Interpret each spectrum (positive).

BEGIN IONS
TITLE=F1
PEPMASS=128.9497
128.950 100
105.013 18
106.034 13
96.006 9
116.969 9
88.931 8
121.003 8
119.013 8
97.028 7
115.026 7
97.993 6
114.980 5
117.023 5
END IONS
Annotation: Best ion formula, uncertain: C2H3Cl2O2+. This scan alone may not settle the call. Observed at 14.9 min.

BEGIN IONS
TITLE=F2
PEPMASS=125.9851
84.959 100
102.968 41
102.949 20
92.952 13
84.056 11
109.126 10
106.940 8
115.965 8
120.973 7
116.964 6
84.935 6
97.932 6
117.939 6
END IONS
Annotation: Reads as calcium adduct ion (CaC3H4NO2+). This scan alone may not settle the call. Observed at 14.8 min.

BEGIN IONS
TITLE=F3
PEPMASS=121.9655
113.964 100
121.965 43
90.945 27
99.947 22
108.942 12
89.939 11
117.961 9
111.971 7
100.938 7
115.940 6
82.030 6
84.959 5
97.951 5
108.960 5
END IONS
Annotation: Likely inorganic or metal-containing ion. Observed at 14.9 min.

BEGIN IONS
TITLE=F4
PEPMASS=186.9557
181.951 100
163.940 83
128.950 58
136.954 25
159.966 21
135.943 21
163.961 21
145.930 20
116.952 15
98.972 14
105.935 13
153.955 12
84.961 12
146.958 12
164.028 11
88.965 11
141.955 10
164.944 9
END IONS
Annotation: Likely inorganic or metal-containing ion. Observed at 14.8 min.

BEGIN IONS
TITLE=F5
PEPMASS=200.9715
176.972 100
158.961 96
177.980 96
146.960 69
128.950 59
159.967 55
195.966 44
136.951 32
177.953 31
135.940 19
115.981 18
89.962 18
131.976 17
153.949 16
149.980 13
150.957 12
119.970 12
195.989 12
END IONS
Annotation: Reads as iron adduct ion (FeC5H7NO4+). Observed at 14.9 min.

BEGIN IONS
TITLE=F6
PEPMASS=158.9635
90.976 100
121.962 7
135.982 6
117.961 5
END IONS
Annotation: Likely inorganic or metal-containing ion. Observed at 14.6 min.

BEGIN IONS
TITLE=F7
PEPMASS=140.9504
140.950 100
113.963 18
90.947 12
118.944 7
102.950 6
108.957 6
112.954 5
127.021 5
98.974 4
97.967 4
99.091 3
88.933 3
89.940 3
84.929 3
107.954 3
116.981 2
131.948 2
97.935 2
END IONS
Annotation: Losses from the precursor: CO to 112.954. Observed at 14.7 min.

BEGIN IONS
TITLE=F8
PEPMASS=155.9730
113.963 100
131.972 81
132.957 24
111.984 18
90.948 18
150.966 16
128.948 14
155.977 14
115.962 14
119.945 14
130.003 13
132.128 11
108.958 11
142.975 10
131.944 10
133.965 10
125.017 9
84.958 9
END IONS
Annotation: Likely inorganic or metal-containing ion. Observed at 14.9 min.

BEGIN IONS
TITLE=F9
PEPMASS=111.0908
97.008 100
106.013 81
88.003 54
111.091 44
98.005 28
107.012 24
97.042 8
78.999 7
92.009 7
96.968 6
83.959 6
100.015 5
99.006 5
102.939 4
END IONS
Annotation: Best ion formula, uncertain: C6H11N2+. This scan alone may not settle the call. Much of the strong signal is not assigned to this ion. Observed at 14.6 min.

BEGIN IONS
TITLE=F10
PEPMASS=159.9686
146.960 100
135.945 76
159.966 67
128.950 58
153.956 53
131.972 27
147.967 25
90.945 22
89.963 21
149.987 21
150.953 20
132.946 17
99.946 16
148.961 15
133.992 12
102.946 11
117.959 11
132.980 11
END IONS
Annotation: Likely inorganic or metal-containing ion. This scan alone may not settle the call. Observed at 14.9 min.

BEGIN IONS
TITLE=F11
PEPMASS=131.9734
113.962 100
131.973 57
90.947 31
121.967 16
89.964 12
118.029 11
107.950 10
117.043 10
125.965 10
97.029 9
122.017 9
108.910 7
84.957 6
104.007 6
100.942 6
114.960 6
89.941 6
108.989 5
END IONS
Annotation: Likely inorganic or metal-containing ion. Observed at 14.9 min.

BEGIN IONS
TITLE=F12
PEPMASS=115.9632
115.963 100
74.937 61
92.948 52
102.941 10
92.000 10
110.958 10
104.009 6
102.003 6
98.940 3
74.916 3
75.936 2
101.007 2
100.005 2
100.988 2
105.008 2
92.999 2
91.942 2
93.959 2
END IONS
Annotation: Likely inorganic or metal-containing ion. This scan alone may not settle the call. Observed at 14.7 min.

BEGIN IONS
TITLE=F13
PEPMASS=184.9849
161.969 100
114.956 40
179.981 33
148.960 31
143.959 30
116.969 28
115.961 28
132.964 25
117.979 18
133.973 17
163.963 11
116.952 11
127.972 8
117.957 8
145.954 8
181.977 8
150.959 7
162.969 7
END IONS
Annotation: Likely inorganic or metal-containing ion. This scan alone may not settle the call. Observed at 14.7 min.

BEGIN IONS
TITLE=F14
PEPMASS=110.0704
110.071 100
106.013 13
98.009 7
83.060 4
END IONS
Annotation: Best ion formula, uncertain: C5H8N3+. This scan alone may not settle the call. Observed at 14.6 min.

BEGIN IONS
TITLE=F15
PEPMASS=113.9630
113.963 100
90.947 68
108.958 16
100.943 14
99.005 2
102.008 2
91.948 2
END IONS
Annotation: Likely inorganic or metal-containing ion. Observed at 14.9 min.

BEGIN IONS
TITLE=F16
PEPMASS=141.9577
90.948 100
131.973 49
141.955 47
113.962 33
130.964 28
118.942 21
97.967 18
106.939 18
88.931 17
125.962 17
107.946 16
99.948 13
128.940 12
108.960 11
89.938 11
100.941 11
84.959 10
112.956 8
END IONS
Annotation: Likely inorganic or metal-containing ion. Observed at 14.9 min.

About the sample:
Species: Citrus sinensis
Instrument: maXis 4G
Run details: extract: ethanol; strain: Valencia orange; material: leaf
Data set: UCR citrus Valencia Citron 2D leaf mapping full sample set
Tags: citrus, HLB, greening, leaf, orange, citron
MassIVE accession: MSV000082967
